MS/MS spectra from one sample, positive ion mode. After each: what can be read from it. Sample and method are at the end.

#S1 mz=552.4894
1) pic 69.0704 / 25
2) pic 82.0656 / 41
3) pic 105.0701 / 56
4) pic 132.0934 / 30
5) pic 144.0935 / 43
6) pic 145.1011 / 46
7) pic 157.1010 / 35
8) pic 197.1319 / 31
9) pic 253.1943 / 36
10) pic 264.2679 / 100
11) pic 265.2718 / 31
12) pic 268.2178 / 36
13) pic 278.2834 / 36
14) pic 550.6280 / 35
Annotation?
Small ions: 157.1010 C12H13+, 145.1011 C11H13+, 105.0701 C8H9+, 82.0656 C5H8N+, 69.0704 C5H9+. Eluted at 270 s.

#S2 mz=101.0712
1) pic 55.0549 / 5
2) pic 56.0502 / 23 "C3H6N+ (loss of CH3NO)"
3) pic 58.0295 / 5 "C2H4NO+ (loss of C2H5N)"
4) pic 58.0532 / 6
5) pic 58.0658 / 11 "C3H8N+ (loss of HNCO)"
6) pic 59.0610 / 100 "C2H7N2+ (loss of C2H2O)"
7) pic 60.0451 / 16 "C2H6NO+ (loss of C2H3N)"
8) pic 72.0687 / 6
9) pic 82.0656 / 8
10) pic 83.0859 / 5
11) pic 85.0288 / 11
12) pic 99.0556 / 14
13) pic 99.0919 / 5
14) pic 101.0713 / 6 "precursor"
Best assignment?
Likely formula C4H8N2O ([M+H]+, ion C4H9N2O+). Eluted at 271 s.

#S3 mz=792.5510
1) pic 57.0706 / 6 "C4H9+"
2) pic 60.0814 / 6 "C3H10N+"
3) pic 67.0548 / 7 "C5H7+"
4) pic 71.0861 / 4 "C5H11+"
5) pic 79.0547 / 6 "C6H7+"
6) pic 81.0703 / 6 "C6H9+"
7) pic 86.0968 / 30 "C5H12N+"
8) pic 91.0545 / 9 "C7H7+"
9) pic 95.0858 / 6 "C7H11+"
10) pic 124.9998 / 21 "C2H6O4P+"
11) pic 184.0732 / 100 "C5H15NO4P+"
12) pic 185.0767 / 5
13) pic 651.5329 / 20
14) pic 652.5366 / 7
Annotation?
Best ion formula, uncertain: C45H79NO8P+. Eluted at 273 s.

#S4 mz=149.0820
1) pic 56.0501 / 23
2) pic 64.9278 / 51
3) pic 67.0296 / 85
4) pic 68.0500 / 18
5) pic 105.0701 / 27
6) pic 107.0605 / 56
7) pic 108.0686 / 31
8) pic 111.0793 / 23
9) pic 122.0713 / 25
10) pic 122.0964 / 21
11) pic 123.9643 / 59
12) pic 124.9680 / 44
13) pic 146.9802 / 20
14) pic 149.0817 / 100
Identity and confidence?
Best ion formula, uncertain: C7H9N4+. Eluted at 273 s.

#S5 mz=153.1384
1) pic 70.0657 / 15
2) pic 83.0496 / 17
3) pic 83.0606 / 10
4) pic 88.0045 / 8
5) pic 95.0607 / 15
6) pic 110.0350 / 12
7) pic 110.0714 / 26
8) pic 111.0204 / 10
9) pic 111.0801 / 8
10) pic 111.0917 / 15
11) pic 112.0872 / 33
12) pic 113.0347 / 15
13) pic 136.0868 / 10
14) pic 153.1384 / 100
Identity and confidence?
Ion formula C9H17N2+; adduct and structure open. A better scan would help confirm this. Eluted at 274 s.

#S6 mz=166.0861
1) pic 81.0452 / 3
2) pic 83.0244 / 7
3) pic 83.0608 / 10
4) pic 84.0448 / 3
5) pic 103.0544 / 6 "C8H7+ (loss of CH5NO2)"
6) pic 107.0605 / 3
7) pic 120.0808 / 100 "C8H10N+ phenylalanine immonium"
8) pic 121.0840 / 8
9) pic 122.0712 / 5
10) pic 124.0869 / 38
11) pic 125.0821 / 34
12) pic 131.0490 / 3
13) pic 148.0866 / 4
14) pic 166.0855 / 3 "precursor"
What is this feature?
[M+H]+ of C9H11NO2, probably Phenylalanine, NC(Cc1ccccc1)C(=O)O. Eluted at 280 s.
Ranked candidates for C9H11NO2 [M+H]+: Phenylalanine, NC(Cc1ccccc1)C(=O)O (0.88) | none of these (0.12)

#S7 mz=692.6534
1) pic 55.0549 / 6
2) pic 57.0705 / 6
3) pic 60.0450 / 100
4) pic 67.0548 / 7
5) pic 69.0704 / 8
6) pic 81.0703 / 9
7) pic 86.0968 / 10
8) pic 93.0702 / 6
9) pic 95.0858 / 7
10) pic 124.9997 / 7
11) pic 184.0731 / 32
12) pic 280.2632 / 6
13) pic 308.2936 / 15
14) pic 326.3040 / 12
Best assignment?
Small ions: 95.0858 C7H11+, 93.0702 C7H9+, 86.0968 C5H12N+, 81.0703 C6H9+, 69.0704 C5H9+, 67.0548 C5H7+, 60.0450 C2H6NO+, 57.0705 C4H9+, 55.0549 C4H7+. Eluted at 280 s.

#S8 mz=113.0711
1) pic 54.0345 / 13 "C3H4N+ (loss of C2H5NO)"
2) pic 58.0657 / 4
3) pic 68.0500 / 9 "C4H6N+ (loss of CH3NO)"
4) pic 70.0292 / 15 "C3H4NO+ (loss of C2H5N)"
5) pic 70.0657 / 16 "C4H8N+ (loss of HNCO)"
6) pic 71.0609 / 4 "C3H7N2+ (loss of C2H2O)"
7) pic 83.0608 / 100 "C4H7N2+ (loss of CH2O)"
8) pic 84.0641 / 5
9) pic 86.0604 / 4 "C4H8NO+ (loss of HCN)"
10) pic 95.0606 / 6 "C5H7N2+ (loss of H2O)"
11) pic 96.0083 / 10
12) pic 96.0811 / 6
13) pic 111.0918 / 15
14) pic 113.0710 / 9 "precursor"
Identity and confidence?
Likely formula C5H8N2O ([M+H]+, ion C5H9N2O+). Eluted at 284 s.

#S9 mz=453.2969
1) pic 55.0549 / 4
2) pic 57.0705 / 16 "C4H9+"
3) pic 67.0548 / 5 "C5H7+"
4) pic 71.0860 / 13 "C5H11+"
5) pic 81.0707 / 5 "C6H9+"
6) pic 85.1018 / 5 "C6H13+"
7) pic 89.0600 / 9 "C4H9O2+"
8) pic 95.0860 / 4 "C7H11+"
9) pic 112.9999 / 61 "CH6O4P+"
10) pic 155.0694 / 3
11) pic 169.0257 / 100 "C4H10O5P+"
12) pic 340.2964 / 2
13) pic 341.3029 / 23
14) pic 342.3061 / 4
What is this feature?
Tentatively CCCCCCCCCCCCCCCCCC(=O)OCC(O)COP(=O)(O)OC or a related isomer (C22H45O7P, [M+H]+). Eluted at 291 s.
Ranked candidates for C22H45O7P [M+H]+: CCCCCCCCCCCCCCCCCC(=O)OCC(O)COP(=O)(O)OC (0.65) | CCCCCCCCCCCCCCCCCC(=O)OC(CO)COP(=O)(O)OC (in silico) (0.03) | none of these (0.32)

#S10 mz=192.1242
1) pic 81.0452 / 31 "C4H5N2+"
2) pic 91.0544 / 23
3) pic 105.0699 / 40
4) pic 109.0761 / 22 "C6H9N2+ (loss of C3H5N3)"
5) pic 110.0712 / 37 "C5H8N3+ (loss of C4H6N2)"
6) pic 120.0808 / 63
7) pic 123.9643 / 45
8) pic 135.0440 / 74
9) pic 136.0868 / 25 "C7H10N3+ (loss of C2H4N2)"
10) pic 146.0961 / 100
11) pic 149.0818 / 92 "C7H9N4+ (loss of C2H5N)"
12) pic 150.1023 / 27 "C8H12N3+ (loss of CH2N2)"
13) pic 151.0978 / 33 "C7H11N4+ (loss of C2H3N)"
14) pic 192.1239 / 44 "precursor"
Annotation?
Best ion formula, uncertain: C9H14N5+. A better scan would help confirm this. Eluted at 291 s.

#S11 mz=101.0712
1) pic 55.0549 / 6
2) pic 56.0502 / 22 "C3H6N+ (loss of CH3NO)"
3) pic 58.0294 / 7 "C2H4NO+ (loss of C2H5N)"
4) pic 58.0532 / 8
5) pic 58.0658 / 11 "C3H8N+ (loss of HNCO)"
6) pic 59.0610 / 100 "C2H7N2+ (loss of C2H2O)"
7) pic 60.0450 / 13 "C2H6NO+ (loss of C2H3N)"
8) pic 72.0449 / 5 "C3H6NO+ (loss of CH3N)"
9) pic 72.0687 / 7
10) pic 82.0656 / 8
11) pic 83.0859 / 5
12) pic 85.0288 / 11
13) pic 99.0555 / 12
14) pic 101.0712 / 6 "precursor"
What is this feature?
Likely formula C4H8N2O ([M+H]+, ion C4H9N2O+). Eluted at 292 s.

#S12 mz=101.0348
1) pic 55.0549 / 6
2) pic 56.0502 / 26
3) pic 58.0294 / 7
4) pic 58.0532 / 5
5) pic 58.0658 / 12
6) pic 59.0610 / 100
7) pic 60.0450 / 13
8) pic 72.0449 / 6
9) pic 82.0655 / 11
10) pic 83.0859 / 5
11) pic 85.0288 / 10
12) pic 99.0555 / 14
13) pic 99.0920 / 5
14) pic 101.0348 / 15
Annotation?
Likely formula C3H4N2O2 ([M+H]+, ion C3H5N2O2+). Some main peaks are unassigned, so the spectrum may be mixed. Eluted at 293 s.

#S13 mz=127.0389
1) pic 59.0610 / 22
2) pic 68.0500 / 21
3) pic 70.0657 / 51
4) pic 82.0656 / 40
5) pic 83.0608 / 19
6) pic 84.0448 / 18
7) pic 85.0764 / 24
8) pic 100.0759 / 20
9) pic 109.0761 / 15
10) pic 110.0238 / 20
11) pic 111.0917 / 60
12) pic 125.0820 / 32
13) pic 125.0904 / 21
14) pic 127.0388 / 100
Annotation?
No annotation. Eluted at 293 s.

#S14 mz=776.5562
1) pic 55.0549 / 10 "C4H7+"
2) pic 67.0548 / 28 "C5H7+"
3) pic 79.0547 / 24 "C6H7+"
4) pic 81.0703 / 22 "C6H9+"
5) pic 86.0968 / 31 "C5H12N+"
6) pic 91.0545 / 32 "C7H7+"
7) pic 93.0701 / 20 "C7H9+"
8) pic 95.0858 / 15 "C7H11+"
9) pic 105.0701 / 14 "C8H9+"
10) pic 124.9997 / 25 "C2H6O4P+"
11) pic 184.0730 / 100 "C5H15NO4P+"
12) pic 385.2726 / 60
13) pic 386.2761 / 18
14) pic 392.2911 / 16 "C20H43NO4P+"
What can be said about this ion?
Best ion formula, uncertain: C45H79NO7P+. Eluted at 293 s.

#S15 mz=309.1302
1) pic 55.0548 / 3 "C4H7+"
2) pic 57.0705 / 2 "C4H9+"
3) pic 59.0497 / 8 "C3H7O+"
4) pic 67.0548 / 3 "C5H7+"
5) pic 69.0703 / 8 "C5H9+"
6) pic 81.0704 / 8 "C6H9+"
7) pic 93.0703 / 3 "C7H9+"
8) pic 95.0855 / 3 "C7H11+"
9) pic 105.0696 / 2 "C8H9+"
10) pic 156.0766 / 2
11) pic 270.9387 / 2
12) pic 298.8138 / 2
13) pic 309.1298 / 100 "precursor"
What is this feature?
Best ion formula, uncertain: C14H22NaO6+. Eluted at 295 s.

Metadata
Organism or sample type: Mus musculus
Instrument: Q Exactive Plus
Preparation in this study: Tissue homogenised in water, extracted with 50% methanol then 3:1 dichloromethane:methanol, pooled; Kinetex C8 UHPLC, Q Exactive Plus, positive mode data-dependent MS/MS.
Strain: C3H/HeJ
Time: 17 days after infection
Health: acute Chagas disease
Treatment: infected, vehicle (water)
Material: oesophagus
Method: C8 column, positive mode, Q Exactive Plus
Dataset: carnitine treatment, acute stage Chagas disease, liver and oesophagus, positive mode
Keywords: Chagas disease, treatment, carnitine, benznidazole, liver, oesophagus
